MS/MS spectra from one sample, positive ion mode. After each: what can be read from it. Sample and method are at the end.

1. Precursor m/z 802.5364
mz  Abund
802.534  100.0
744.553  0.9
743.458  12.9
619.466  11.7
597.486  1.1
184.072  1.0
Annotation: Probably PC 36:5, C44H78NO8P, as [M+Na]+. Confidence 0.86. Retention 5.6 min.
Fragment ions: 743.458 = C41H69NaO8P+ (loss of C3H9N); 802.534 = precursor

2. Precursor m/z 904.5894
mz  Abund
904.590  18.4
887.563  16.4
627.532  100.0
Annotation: C47H87NO13P+; most likely C47H83O13P as [M+NH4]+. No structure assigned. Confidence 1.00. Retention 5.7 min.
Fragment ions: 627.532 = C41H71O4+; 887.563 = C47H84O13P+ (loss of NH3); 904.590 = precursor

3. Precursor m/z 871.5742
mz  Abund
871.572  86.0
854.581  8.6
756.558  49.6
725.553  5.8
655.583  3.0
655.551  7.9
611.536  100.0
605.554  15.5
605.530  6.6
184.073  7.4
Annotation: Best ion formula, uncertain: C47H84O12P+. Another ion of the same compound would help confirm this. Confidence 0.58. Retention 5.7 min.
Fragment ions: 611.536 = C41H71O3+; 655.551 = C39H75O7+; 725.553 = C42H77O9+; 756.558 = C46H76O8+•; 871.572 = precursor

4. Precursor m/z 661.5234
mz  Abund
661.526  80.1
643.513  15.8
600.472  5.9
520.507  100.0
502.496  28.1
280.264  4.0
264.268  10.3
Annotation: Probably PE-Cer 34:1;O2, C36H73N2O6P, as [M+H]+. Confidence 0.73. Retention 5.9 min.
Fragment ions: 264.268 = C18H34N+; 502.496 = C34H64NO+; 520.507 = C34H66NO2+; 600.472 = C34H67NO5P+ (loss of C2H7NO); 643.513 = C36H72N2O5P+ (loss of H2O); 661.526 = precursor

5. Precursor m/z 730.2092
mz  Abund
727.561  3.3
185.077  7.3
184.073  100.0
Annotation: Ranked ion formulas (unconfirmed): C36H37NNaO14+ 0.13. Retention 6.0 min.

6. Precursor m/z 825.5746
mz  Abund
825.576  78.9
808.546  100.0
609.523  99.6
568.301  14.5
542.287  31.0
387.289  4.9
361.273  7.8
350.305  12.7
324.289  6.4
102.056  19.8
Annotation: Mass differences fit NH3 to 808.546. Low-mass fragments fit 102.056 C4H8NO2+. Retention 6.0 min.

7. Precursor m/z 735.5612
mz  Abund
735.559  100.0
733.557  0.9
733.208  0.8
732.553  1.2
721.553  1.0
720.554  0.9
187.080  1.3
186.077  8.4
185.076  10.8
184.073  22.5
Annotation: Ranked ion formulas (unconfirmed): C39H80N2O8P+ 0.17. Retention 6.0 min.

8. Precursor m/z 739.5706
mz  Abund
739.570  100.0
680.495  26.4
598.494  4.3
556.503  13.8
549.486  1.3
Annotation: C40H81N2NaO6P+; most likely C40H81N2O6P as [M+Na]+. No structure assigned. Class: Sphingolipids. Confidence 0.88. Retention 6.1 min.
Fragment ions: 680.495 = C37H72NNaO6P+ (loss of C3H9N); 739.570 = precursor

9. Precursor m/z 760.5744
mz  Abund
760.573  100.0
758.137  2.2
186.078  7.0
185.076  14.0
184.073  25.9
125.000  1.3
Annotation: Probably PC 34:2, C42H80NO8P, as [M+H]+. The selected precursor is its M+2 isotope peak. Confidence 0.89. Retention 6.2 min.

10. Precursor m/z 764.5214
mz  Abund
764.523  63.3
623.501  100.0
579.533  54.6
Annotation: Ion formula C43H75NO8P+; adduct and structure open. A better scan would help confirm this. Retention 6.2 min.

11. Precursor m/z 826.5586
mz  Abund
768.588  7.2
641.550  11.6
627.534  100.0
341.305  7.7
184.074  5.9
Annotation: Best ion formula, uncertain: C45H81NO10P+. Confidence 0.83. Retention 6.2 min.
Fragment ions: 184.074 = C5H15NO4P+; 341.305 = C21H41O3+; 627.534 = C41H71O4+; 641.550 = C42H73O4+

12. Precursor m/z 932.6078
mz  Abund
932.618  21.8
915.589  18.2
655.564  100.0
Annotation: Best ion formula, uncertain: C49H89NO13P+. The selected precursor is its M+2 isotope peak. Confidence 0.51. Retention 6.2 min.

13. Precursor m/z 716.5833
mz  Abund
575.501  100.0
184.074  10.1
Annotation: Best ion formula, uncertain: C41H80NO8+. The selected precursor is its M+2 isotope peak. Retention 6.3 min.

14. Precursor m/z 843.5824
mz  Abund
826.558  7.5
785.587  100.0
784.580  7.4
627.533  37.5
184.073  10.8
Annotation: Best ion formula, uncertain: C45H84N2O10P+. Another ion of the same compound would help confirm this. Retention 6.3 min.

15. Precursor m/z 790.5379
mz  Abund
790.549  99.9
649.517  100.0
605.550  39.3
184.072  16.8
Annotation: Best ion formula, uncertain: C45H77NO8P+. Retention 6.3 min.

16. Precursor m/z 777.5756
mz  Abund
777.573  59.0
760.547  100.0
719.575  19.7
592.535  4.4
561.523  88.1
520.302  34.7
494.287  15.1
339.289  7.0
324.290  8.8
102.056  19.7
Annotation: Best ion formula, uncertain: C41H82N2O9P+. Confidence 0.54. Retention 6.4 min.
Fragment ions: 324.290 = C20H38NO2+; 339.289 = C21H39O3+; 494.287 = C23H45NO8P+; 520.302 = C25H47NO8P+; 760.547 = C41H79NO9P+ (loss of NH3); 777.573 = precursor

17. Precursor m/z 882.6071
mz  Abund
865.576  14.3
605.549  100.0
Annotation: C45H89NO13P+; most likely C45H85O13P as [M+NH4]+. No structure assigned. Class: Glycerophospholipids. A better scan would help confirm this. Confidence 0.85. Retention 6.4 min.
Fragment ions: 605.549 = C39H73O4+; 865.576 = C45H86O13P+ (loss of NH3)

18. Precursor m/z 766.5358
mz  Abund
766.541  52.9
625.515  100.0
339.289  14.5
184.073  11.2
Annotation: Ion formula C43H77NO8P+; adduct and structure open. Retention 6.4 min.

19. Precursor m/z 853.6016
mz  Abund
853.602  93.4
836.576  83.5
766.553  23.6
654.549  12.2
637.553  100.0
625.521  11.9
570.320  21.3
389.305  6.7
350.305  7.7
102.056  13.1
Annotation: Mass differences fit NH3 to 836.576. Low-mass fragments fit 102.056 C4H8NO2+. Retention 6.4 min.

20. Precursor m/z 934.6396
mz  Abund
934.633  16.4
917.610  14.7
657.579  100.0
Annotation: Tentatively the lipid PI 40:3 (C49H89O13P, [M+NH4]+). Confidence 0.68. Retention 6.8 min.
Fragment ions: 657.579 = C43H77O4+; 917.610 = C49H90O13P+ (loss of NH3); 934.633 = precursor

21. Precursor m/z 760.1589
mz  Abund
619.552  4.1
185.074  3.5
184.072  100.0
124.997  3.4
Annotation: Likely siloxane background ion. A better scan would help confirm this. Confidence 0.93. Retention 7.1 min.

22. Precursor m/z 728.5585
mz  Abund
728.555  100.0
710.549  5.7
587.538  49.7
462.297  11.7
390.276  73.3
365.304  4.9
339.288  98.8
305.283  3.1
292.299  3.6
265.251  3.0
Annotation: Tentatively the lipid PE O-36:3 (C41H78NO7P, [M+H]+). Confidence 0.55. Retention 7.1 min.
Fragment ions: 339.288 = C21H39O3+; 365.304 = C23H41O3+; 390.276 = C20H41NO4P+; 462.297 = C23H45NO6P+; 587.538 = C39H71O3+; 710.549 = C41H77NO6P+ (loss of H2O); 728.555 = precursor

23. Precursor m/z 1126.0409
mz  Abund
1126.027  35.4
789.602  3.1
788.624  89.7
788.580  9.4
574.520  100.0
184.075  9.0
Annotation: Best ion formula, uncertain: C70H138N2NaO6+. Another ion of the same compound would help confirm this. Much of the strong signal is not assigned to this ion. Retention 7.1 min.

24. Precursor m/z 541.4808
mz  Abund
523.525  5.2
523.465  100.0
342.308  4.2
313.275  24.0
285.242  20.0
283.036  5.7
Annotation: Ion formula C33H65O5+; adduct and structure open. Another ion of the same compound would help confirm this. Retention 7.3 min.

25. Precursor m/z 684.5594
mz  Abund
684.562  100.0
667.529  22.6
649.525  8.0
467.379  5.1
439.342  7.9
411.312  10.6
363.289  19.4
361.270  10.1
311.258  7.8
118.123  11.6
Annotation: Mass differences fit H2O + NH3 to 649.525. Low-mass fragments fit 118.123 C6H16NO+. Retention 7.3 min.

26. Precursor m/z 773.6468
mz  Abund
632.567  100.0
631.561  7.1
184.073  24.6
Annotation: Ion formula C44H90N2O6P+; adduct and structure open. Retention 7.4 min.

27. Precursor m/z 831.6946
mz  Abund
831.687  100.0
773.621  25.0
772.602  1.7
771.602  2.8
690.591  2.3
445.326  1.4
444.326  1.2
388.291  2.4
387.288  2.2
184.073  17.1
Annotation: Best ion formula, uncertain: C47H96N2O7P+. Confidence 0.65. Retention 7.4 min.
Fragment ions: 184.073 = C5H15NO4P+; 387.288 = C25H39O3+; 773.621 = C43H86N2O7P+ (loss of C4H10); 831.687 = precursor

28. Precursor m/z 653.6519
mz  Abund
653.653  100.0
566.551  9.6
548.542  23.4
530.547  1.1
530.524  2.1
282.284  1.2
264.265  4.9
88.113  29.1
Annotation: Low-mass fragments fit 88.113 C5H14N+. Ranked ion formulas (unconfirmed): C41H85N2O3+ 0.17. Retention 7.4 min.

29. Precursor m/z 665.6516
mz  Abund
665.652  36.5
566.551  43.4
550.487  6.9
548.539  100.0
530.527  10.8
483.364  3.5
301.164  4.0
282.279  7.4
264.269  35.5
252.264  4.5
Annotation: Probably Cer 42:2;O2, C42H81NO3, as [M+NH4]+. Confidence 0.74. Retention 7.4 min.
Fragment ions: 264.269 = C18H34N+; 282.279 = C18H36NO+; 548.539 = C36H70NO2+; 566.551 = C36H72NO3+ (loss of C6H13N); 665.652 = precursor

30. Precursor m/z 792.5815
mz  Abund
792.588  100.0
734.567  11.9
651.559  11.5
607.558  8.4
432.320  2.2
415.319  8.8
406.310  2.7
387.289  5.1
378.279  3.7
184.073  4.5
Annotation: Best ion formula, uncertain: C46H83NO7P+. Confidence 0.77. Retention 7.5 min.
Fragment ions: 184.073 = C5H15NO4P+; 378.279 = C26H36NO+; 387.289 = C25H39O3+; 415.319 = C27H43O3+; 432.320 = C27H44O4+•; 792.588 = precursor

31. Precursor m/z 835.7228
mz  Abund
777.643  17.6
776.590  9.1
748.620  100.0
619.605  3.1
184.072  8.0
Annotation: Tentatively the lipid LPC 39:0 (C47H96NO7P, [M+NH4]+). Confidence 0.56. Retention 7.5 min.
Fragment ions: 748.620 = C42H87NO7P+ (loss of C5H13N); 777.643 = C43H90N2O7P+ (loss of C4H10)

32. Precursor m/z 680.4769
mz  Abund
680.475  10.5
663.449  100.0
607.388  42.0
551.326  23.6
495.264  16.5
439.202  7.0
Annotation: [M+NH4]+ of C42H63O4P; best candidate, uncertain: Tris(2,4-di-tert-butylphenyl)phosphate, CC(C)(C)c1ccc(OP(=O)(Oc2ccc(C(C)(C)C)cc2C(C)(C)C)Oc2ccc(C(C)(C)C)cc2C(C)(C)C)c(C(C)(C)C)c1. Class: Organic phosphoric acids and derivatives. Confidence 0.54. Retention 7.5 min.
Fragment ions: 439.202 = C26H32O4P+; 495.264 = C30H40O4P+; 551.326 = C34H48O4P+; 607.388 = C38H56O4P+ (loss of C4H11N); 663.449 = C42H64O4P+ (loss of NH3); 680.475 = precursor
Ranked candidates for C42H63O4P [M+NH4]+: Tris(2,4-di-tert-butylphenyl)phosphate, CC(C)(C)c1ccc(OP(=O)(Oc2ccc(C(C)(C)C)cc2C(C)(C)C)Oc2ccc(C(C)(C)C)cc2C(C)(C)C)c(C(C)(C)C)c1: 54%; tris(3,5-ditert-butylphenyl) phosphate, CC(C)(C)c1cc(OP(=O)(Oc2cc(C(C)(C)C)cc(C(C)(C)C)c2)Oc2cc(C(C)(C)C)cc(C(C)(C)C)c2)cc(C(C)(C)C)c1: 4%; other: 42%

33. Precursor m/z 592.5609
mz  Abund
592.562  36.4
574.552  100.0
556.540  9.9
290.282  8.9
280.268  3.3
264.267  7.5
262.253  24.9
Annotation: Tentatively the lipid Cer 38:2;O2 (C38H73NO3, [M+H]+). Confidence 0.58. Retention 7.5 min.
Fragment ions: 262.253 = C18H32N+; 264.267 = C18H34N+; 290.282 = C20H36N+; 574.552 = C38H72NO2+ (loss of H2O); 592.562 = precursor

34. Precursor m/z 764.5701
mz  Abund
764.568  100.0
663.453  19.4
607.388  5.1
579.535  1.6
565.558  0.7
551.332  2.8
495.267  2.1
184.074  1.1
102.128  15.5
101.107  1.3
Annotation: Low-mass fragments fit 102.128 C6H16N+, 101.107 C5H13N2+. Retention 7.5 min.

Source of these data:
Source: Homo sapiens
Material: cultured cells
Genotype: scrambled shRNA control
Strain: GSC 8-11
Title: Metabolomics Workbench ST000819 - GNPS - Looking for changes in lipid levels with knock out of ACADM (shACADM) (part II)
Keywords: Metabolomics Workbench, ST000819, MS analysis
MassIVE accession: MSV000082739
